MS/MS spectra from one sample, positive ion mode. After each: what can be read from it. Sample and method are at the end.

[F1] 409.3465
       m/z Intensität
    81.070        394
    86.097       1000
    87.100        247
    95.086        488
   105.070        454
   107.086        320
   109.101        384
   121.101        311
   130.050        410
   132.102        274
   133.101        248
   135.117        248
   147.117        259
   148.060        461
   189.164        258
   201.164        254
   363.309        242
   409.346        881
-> Low-mass fragments fit 148.060 C5H10NO4+, 147.117 C11H15+, 135.117 C10H15+, 132.102 C6H14NO2+, 130.050 C5H8NO3+, 109.101 C8H13+, 107.086 C8H11+, 105.070 C8H9+, 95.086 C7H11+, 86.097 C5H12N+, 81.070 C6H9+. Commonly read as 86.097 (leucine or isoleucine immonium), though other structures fit. Retention time: 6.7 min.

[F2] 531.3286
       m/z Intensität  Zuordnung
    70.065         47
    71.086         36   C5H11+
    81.070         28
    85.101         35   C6H13+
    86.096         25
    89.060         24
    95.085         24
   105.070         25
   109.101         21
   121.065         38   C8H9O+
   133.086         20
   188.106         23
   251.138         23
   265.141        728 C13H22NaO4+
   289.177         66 C16H26NaO3+
   403.243        104
   431.240        600 C23H36NaO6+ (C6H12O lost)
   531.327       1000 precursor
-> Ion formula probably C29H48NaO7+. Retention time: 6.8 min.
Chance of each structure for C29H48O7 [M+Na]+: CCC(=O)C(CC)C1OC2(C=CC(O)C3(CCC(C)(C4CCC(O)(CC)C(C)O4)O3)O2)C(C)CC1C: 0.15 | none of these: 0.85

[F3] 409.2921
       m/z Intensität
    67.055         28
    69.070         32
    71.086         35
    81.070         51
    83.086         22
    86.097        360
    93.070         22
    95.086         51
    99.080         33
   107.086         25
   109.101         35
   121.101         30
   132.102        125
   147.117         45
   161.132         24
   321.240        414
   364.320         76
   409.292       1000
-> Low-mass fragments fit 161.132 C12H17+, 147.117 C11H15+, 132.102 C6H14NO2+, 109.101 C8H13+, 107.086 C8H11+, 99.080 C6H11O+, 95.086 C7H11+, 93.070 C7H9+, 86.097 C5H12N+, 83.086 C6H11+, 81.070 C6H9+, 71.086 C5H11+, 69.070 C5H9+, 67.055 C5H7+. Commonly read as 86.097 (leucine or isoleucine immonium), though other structures fit. Retention time: 6.8 min.

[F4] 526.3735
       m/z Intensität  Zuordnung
    95.049        547   C6H7O+
   111.080        228  C7H11O+
   137.132        405  C10H17+
   141.128        233  C9H17O+
   147.117        420  C11H15+
   149.096        244 C10H13O+
   165.127        779 C11H17O+
   179.143        271 C12H19O+
   183.138        513 C11H19O2+
   189.128        307 C13H17O+
   207.138        769 C13H19O2+
   225.149       1000 C13H21O3+
   355.226        209
   373.237        542
   399.289        270 C26H39O3+ (C3H13NO4 lost)
   455.316        279 C29H43O4+ (H9NO3 lost)
   473.327        478 C29H45O5+ (2 H2O + NH3 lost)
   491.337        870 C29H47O6+ (H2O + NH3 lost)
-> Ion formula probably C29H52NO7+. Retention time: 6.9 min.

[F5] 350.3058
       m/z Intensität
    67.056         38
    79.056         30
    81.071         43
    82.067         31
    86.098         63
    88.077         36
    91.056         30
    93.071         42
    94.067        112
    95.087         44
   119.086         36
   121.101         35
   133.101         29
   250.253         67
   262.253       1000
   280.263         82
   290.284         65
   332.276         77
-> Candidate ion formulas, none certain: C22H40NO2+ 0.25. Retention time: 7.1 min.

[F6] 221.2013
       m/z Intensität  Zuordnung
    81.070         83 C6H9+ (C8H16N2 lost)
    93.070         55 C7H9+ (C7H16N2 lost)
    95.086        147 C7H11+ (C7H14N2 lost)
   105.070         54 C8H9+ (C6H16N2 lost)
   107.086        130 C8H11+ (C6H14N2 lost)
   109.101        133 C8H13+ (C6H12N2 lost)
   111.080         90
   119.086        100 C9H11+ (C5H14N2 lost)
   121.101        111
   123.117         51 C9H15+ (C5H10N2 lost)
   133.101         85 C10H13+ (C4H12N2 lost)
   147.117         97 C11H15+ (C3H10N2 lost)
   150.115        108 C9H14N2+•
   161.133         82 C12H17+ (C2H8N2 lost)
   163.148        334 C12H19+ (C2H6N2 lost)
   165.139        233 C10H17N2+ (C4H8 lost)
   203.180        171
   221.203       1000 precursor
-> Ion formula probably C14H25N2+. Retention time: 7.1 min.

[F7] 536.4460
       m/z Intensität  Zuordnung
    81.070         18    C6H9+
    89.060         33
    93.070         22    C7H9+
    95.085         25   C7H11+
   100.112         83  C6H14N+
   105.070        137    C8H9+
   106.073         29
   107.085         28   C8H11+
   109.101         21   C8H13+
   121.101         14
   124.112         13  C8H14N+
   161.132         17  C12H17+
   173.132         13  C13H17+
   264.268         17 C18H34N+
   436.357         62 C30H46NO+ (C6H12O lost)
   506.435        172 C35H56NO+ (CH2O lost)
   518.476         14
   536.446       1000 precursor
-> Ion formula probably C36H58NO2+. Retention time: 7.2 min.

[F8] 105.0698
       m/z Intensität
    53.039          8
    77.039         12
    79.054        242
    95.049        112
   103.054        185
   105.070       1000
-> The ion is C8H9+. Retention time: 7.2 min.

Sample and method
Source given for the study: environmental samples
Acquired on: Q Exactive
Preparation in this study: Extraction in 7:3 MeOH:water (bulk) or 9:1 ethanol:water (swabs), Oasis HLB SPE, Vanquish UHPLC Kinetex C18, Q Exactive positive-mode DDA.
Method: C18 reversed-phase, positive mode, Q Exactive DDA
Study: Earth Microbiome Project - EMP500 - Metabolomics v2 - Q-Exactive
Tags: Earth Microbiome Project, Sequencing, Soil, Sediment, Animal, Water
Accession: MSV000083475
